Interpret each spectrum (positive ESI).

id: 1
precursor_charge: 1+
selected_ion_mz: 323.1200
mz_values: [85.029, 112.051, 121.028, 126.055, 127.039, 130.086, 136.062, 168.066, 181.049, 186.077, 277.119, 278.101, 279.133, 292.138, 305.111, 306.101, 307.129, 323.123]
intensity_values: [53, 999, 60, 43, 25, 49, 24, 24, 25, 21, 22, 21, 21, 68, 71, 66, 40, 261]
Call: Small ions: 85.029 C4H5O2+. Tentative formulas, best first: C10H19N4O8+, score 0.29. Observed at 0.8 min.

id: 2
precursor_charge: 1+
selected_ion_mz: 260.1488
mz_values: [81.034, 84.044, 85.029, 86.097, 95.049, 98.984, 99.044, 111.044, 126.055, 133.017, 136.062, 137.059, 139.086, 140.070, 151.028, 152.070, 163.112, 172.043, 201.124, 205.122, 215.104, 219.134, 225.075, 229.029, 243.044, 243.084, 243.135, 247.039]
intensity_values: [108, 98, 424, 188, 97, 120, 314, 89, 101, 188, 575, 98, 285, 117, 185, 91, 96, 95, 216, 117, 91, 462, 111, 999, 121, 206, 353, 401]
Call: Small ions: 86.097 C5H12N+, 85.029 C4H5O2+, 84.044 C4H6NO+. Observed at 0.8 min.

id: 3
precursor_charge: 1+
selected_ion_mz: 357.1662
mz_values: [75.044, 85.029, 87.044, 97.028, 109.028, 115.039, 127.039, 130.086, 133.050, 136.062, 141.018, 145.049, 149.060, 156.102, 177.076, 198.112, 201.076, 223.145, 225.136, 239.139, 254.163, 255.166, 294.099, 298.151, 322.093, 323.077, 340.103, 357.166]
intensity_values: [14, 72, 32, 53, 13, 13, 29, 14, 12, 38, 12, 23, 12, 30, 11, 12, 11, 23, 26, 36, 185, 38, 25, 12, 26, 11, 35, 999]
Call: Small ions: 115.039 C5H7O3+, 87.044 C4H7O2+, 85.029 C4H5O2+, 75.044 C3H7O2+. Tentative formulas, best first: C16H25N2O7+, score 0.13. Observed at 0.8 min.

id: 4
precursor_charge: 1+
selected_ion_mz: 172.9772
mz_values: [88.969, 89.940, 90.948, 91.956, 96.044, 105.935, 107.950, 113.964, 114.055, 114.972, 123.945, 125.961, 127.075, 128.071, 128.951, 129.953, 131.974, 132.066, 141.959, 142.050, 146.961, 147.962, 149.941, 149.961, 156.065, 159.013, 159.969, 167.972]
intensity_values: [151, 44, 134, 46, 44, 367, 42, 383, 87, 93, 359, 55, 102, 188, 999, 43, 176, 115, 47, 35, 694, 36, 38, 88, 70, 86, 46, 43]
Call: Likely inorganic or metal-containing ion. Estimated probability 0.80. Observed at 0.8 min.

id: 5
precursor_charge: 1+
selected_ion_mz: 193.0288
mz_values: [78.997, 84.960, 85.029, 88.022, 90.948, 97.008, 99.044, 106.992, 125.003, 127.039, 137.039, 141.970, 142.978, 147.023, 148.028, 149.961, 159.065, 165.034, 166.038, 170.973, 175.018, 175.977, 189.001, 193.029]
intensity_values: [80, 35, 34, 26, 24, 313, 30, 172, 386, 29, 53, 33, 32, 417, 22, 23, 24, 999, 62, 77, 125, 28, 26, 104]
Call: Mass differences fit H2O to 175.018, CO to 165.034, CH2O2 to 147.023. Tentative formulas, best first: C10H6FO3+, score 0.26. Observed at 0.9 min.

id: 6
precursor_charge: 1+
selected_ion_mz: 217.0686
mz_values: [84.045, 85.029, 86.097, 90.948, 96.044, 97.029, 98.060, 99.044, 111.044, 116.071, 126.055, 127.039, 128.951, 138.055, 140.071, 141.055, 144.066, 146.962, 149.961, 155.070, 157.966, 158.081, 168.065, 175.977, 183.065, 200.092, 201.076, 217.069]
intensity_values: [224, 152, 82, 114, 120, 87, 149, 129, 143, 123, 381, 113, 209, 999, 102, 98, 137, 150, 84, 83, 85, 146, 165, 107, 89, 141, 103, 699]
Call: Tentative composition C7H14NaO6+. A better scan would help confirm this. Some main peaks are unassigned, so the spectrum may be mixed. Observed at 0.9 min.

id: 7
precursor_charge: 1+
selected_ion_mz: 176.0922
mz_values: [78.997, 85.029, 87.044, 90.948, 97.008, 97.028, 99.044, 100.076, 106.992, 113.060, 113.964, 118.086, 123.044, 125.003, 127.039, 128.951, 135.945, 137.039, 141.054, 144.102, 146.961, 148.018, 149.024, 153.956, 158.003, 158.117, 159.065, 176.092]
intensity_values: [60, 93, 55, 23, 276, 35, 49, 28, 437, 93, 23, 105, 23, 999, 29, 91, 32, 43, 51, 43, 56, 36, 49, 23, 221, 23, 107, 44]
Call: Tentative composition C7H14NO4+. The call may need more than this one scan. Some main peaks are unassigned, so the spectrum may be mixed. Observed at 0.9 min.

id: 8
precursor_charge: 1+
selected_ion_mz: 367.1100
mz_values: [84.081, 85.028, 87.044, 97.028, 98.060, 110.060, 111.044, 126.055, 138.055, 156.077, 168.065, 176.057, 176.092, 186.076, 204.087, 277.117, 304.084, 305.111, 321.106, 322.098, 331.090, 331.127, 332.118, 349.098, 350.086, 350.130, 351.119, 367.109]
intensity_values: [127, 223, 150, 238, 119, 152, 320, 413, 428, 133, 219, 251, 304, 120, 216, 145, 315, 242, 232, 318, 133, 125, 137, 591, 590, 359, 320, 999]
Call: Tentative composition C17H17F2N2O5+. Estimated probability 0.56. Observed at 0.9 min.
Assigned peaks: 367.109: C17H17F2N2O5+ precursor; 349.098: C17H15F2N2O4+; 332.118: C17H17FN2O4+•; 331.090: C17H13F2N2O3+; 322.098: C15H15FN2O5+•; 321.106: C16H15F2N2O3+; 305.111: C16H15F2N2O2+; 277.117: C14H17N2O4+; 204.087: C8H14NO5+; 186.076: C8H12NO4+; 176.092: C7H14NO4+; 168.065: C8H10NO3+; 138.055: C7H8NO2+; 126.055: C6H8NO2+; 111.044: C6H7O2+; 98.060: C5H8NO+; 97.028: C5H5O2+; 87.044: C4H7O2+; 85.028: C4H5O2+; 84.081: C5H10N+

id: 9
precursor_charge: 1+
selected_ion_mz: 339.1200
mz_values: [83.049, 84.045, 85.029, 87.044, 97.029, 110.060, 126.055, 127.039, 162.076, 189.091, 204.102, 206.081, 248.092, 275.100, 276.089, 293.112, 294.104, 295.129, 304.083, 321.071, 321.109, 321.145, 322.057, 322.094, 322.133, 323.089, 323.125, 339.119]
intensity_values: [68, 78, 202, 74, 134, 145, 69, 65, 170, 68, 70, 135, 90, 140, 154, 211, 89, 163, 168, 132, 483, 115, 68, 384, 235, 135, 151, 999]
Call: Tentative composition C15H19N2O7+. A better scan would help confirm this. Estimated probability 0.59. Observed at 0.9 min.
Assigned peaks: 339.119: C15H19N2O7+ precursor; 323.089: C14H15N2O7+; 322.094: C15H16NO7+; 321.109: C15H17N2O6+; 304.083: C15H14NO6+; 295.129: C14H19N2O5+; 293.112: C14H17N2O5+; 275.100: C11H17NO7+•; 248.092: C13H14NO4+; 206.081: C11H12NO3+; 204.102: C12H14NO2+; 189.091: C12H13O2+; 162.076: C6H12NO4+; 127.039: C6H7O3+; 126.055: C6H8NO2+; 110.060: C6H8NO+; 97.029: C5H5O2+; 87.044: C4H7O2+; 85.029: C4H5O2+; 84.045: C4H6NO+; 83.049: C5H7O+

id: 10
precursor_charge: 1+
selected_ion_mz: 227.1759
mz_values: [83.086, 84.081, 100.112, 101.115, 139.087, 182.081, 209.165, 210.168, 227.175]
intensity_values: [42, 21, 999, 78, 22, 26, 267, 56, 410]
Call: Ion C12H23N2O2+, likely [M+H]+ of C12H22N2O2; structure open. Estimated probability 0.82. Observed at 0.9 min.
Ranked candidates for C12H22N2O2 [M+H]+: 0.37 1,8-diazacyclotetradecane-2,7-dione, O=C1CCCCC(=O)NCCCCCCN1; 0.63 not listed
Assigned peaks: 227.175: C12H23N2O2+ precursor; 209.165: C12H21N2O+; 100.112: C6H14N+; 83.086: C6H11+

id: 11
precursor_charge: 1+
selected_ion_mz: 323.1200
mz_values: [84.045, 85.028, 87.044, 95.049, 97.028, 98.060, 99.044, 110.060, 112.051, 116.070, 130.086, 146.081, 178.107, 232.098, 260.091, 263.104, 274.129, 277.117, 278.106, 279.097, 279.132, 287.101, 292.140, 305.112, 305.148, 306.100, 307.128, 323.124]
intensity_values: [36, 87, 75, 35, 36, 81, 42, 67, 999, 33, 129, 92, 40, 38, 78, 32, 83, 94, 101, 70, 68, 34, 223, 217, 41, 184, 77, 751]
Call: Small ions: 146.081 C6H12NO3+, 87.044 C4H7O2+, 85.028 C4H5O2+. Tentative formulas, best first: C10H19N4O8+, score 0.19. Observed at 0.9 min.

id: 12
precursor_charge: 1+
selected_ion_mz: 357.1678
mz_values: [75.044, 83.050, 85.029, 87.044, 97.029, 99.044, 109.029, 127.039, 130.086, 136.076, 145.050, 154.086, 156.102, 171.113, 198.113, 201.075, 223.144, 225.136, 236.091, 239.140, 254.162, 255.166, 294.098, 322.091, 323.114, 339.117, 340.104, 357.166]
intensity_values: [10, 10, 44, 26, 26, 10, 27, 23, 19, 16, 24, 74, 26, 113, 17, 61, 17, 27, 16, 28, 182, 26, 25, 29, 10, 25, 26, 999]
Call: Small ions: 136.076 C8H10NO+, 127.039 C6H7O3+, 109.029 C6H5O2+, 87.044 C4H7O2+, 85.029 C4H5O2+, 83.050 C5H7O+, 75.044 C3H7O2+. Observed at 0.9 min.

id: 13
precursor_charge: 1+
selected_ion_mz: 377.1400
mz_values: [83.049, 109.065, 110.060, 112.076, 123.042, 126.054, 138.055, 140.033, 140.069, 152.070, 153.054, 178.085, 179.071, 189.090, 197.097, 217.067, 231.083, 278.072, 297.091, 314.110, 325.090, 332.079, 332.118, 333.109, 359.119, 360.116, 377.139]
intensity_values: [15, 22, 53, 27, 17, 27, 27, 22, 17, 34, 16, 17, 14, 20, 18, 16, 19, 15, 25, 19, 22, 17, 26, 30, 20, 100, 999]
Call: Mass differences fit CH3NO to 332.118, C6H10O4 to 231.083. Observed at 0.9 min.

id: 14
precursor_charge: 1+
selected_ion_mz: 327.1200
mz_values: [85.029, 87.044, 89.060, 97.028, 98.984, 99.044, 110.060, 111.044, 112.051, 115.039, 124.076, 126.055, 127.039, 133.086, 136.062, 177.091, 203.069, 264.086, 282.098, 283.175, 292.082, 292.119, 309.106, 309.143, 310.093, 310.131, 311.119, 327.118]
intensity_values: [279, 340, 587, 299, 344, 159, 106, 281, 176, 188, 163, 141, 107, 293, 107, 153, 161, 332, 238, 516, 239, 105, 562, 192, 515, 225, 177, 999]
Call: Mass differences fit NH3 to 310.093, H2O + NH3 to 292.082, CH3NO to 282.098. Small ions: 124.076 C7H10NO+, 115.039 C5H7O3+, 89.060 C4H9O2+, 87.044 C4H7O2+, 85.029 C4H5O2+. Observed at 0.9 min.

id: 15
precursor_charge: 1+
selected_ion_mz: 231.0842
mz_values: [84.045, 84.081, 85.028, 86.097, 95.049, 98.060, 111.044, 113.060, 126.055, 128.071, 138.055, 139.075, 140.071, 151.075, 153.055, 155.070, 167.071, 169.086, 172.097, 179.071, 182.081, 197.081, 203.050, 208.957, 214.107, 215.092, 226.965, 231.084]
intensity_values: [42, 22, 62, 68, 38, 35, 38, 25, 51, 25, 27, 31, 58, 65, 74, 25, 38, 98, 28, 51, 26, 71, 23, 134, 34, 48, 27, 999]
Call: Likely inorganic or metal-containing ion. A better scan would help confirm this. Estimated probability 0.78. Observed at 1.0 min.

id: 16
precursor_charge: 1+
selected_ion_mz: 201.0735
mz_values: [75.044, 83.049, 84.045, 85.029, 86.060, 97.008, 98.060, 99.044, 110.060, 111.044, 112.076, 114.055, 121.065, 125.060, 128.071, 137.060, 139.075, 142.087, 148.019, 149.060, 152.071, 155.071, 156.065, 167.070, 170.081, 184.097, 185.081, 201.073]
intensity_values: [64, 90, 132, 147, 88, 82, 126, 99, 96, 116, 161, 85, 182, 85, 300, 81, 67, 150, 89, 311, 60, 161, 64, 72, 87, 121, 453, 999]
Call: Tentative composition C7H14NaO5+. The call may need more than this one scan. Some main peaks are unassigned, so the spectrum may be mixed. Observed at 1.0 min.

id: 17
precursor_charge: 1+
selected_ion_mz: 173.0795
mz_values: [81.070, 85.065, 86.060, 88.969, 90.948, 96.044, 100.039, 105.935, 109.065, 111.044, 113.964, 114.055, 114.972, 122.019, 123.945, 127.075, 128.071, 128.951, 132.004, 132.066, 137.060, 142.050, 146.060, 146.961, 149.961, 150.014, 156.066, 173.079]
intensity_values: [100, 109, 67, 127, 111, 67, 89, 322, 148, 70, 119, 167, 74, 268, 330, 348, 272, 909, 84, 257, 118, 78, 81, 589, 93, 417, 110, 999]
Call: Tentative composition C6H14NaO4+. The call may need more than this one scan. Some main peaks are unassigned, so the spectrum may be mixed. Observed at 1.0 min.

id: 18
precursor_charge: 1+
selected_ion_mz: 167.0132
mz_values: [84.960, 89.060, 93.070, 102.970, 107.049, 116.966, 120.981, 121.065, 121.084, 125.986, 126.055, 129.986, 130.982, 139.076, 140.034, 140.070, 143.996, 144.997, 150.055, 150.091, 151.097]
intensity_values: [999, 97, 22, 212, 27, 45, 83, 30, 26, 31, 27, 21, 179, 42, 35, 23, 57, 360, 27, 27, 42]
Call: Likely inorganic or metal-containing ion. Estimated probability 0.80. Observed at 1.0 min.

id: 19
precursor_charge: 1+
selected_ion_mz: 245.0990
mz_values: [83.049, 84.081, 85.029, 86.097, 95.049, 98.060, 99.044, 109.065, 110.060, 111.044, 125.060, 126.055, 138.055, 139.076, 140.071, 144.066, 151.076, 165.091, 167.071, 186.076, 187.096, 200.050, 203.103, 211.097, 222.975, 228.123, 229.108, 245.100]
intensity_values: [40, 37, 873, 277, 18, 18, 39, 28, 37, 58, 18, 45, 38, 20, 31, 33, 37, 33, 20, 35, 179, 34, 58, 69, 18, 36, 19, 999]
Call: Unknown. Observed at 1.0 min.

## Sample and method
Source given for the study: environmental samples
MS platform: Q Exactive
Preparation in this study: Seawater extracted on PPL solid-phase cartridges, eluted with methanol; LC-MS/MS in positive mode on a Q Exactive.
Material: seawater dissolved organic matter
Extract: PPL solid-phase extraction
Method: positive mode
Project: Marine DOM Hawaii K-Bay Survey
